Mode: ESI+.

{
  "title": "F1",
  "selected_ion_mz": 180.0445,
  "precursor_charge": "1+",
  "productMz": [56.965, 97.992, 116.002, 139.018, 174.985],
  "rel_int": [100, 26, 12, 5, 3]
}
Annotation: Reads as calcium adduct ion (CaC6H10N3O+). Confidence 0.59. RT 363 s.

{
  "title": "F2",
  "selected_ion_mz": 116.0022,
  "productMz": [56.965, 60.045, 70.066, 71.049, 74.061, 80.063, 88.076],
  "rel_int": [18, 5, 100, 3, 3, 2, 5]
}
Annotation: Formula: undetermined. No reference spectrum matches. RT 362 s.

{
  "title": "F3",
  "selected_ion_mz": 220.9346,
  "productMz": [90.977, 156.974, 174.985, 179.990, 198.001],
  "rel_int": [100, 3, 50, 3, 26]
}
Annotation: Likely inorganic or metal-containing ion. Confidence 0.80. RT 363 s.

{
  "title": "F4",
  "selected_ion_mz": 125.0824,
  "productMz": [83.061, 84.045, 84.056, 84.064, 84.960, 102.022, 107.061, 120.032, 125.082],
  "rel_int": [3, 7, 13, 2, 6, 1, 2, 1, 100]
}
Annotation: Ion formula C5H9N4+; adduct and structure open. RT 367 s.

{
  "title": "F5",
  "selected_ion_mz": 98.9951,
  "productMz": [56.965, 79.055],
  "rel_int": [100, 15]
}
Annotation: Likely inorganic or metal-containing ion. A better scan would help confirm this. Confidence 0.78. RT 366 s.

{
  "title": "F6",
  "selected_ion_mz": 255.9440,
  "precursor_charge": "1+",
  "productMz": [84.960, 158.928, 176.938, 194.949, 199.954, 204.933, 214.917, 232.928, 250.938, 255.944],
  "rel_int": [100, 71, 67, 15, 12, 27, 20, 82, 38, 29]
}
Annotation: Likely inorganic or metal-containing ion. Confidence 0.80. RT 366 s.

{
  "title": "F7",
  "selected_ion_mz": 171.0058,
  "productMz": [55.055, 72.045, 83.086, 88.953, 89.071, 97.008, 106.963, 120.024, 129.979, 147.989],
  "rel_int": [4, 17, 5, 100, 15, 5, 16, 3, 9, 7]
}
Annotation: Ion formula C8H4NaO3+; adduct and structure open. This ion alone may not settle the call. Some main peaks are unassigned, so the spectrum may be mixed. RT 366 s.

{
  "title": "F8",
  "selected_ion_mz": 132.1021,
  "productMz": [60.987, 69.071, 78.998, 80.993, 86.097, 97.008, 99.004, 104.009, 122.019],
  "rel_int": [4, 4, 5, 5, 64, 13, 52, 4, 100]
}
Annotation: Ion formula C6H14NO2+; adduct and structure open. Some main peaks are unassigned, so the spectrum may be mixed. RT 366 s.

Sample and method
Mass spectrometer: Q Exactive Plus
Study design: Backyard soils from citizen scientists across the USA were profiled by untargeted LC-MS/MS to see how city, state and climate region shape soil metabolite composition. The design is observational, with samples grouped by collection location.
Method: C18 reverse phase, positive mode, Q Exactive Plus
Material: backyard soil
Setting: city: Norman
Extract: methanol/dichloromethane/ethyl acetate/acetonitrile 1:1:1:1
State: OK
Dataset: Universtiy of Oklahoma USA soils 2019
Accession: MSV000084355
